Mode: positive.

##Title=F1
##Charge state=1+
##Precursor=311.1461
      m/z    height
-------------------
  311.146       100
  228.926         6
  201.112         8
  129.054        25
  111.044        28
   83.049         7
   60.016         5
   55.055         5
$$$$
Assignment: Ion formula probably C14H24NaO6+. A better scan would help confirm this. Confidence 0.88. It comes off at 259 s.
Peak assignments: 55.055 C4H7+ | 83.049 C5H7O+ | 111.044 C6H7O2+ | 129.054 C6H9O3+ | 201.112 C10H17O4+ | 311.146 C14H24NaO6+ precursor

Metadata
Species: Homo sapiens
Acquired on: Q Exactive
Sampling clock time: 17:20
Material: blood plasma
Time: Visit2
Method: C18 positive mode Q Exactive
Extract: methanol-water (4:1)
Clinical group: sleep deprivation
Study: ONR Primary - Human-Plasma
Accession: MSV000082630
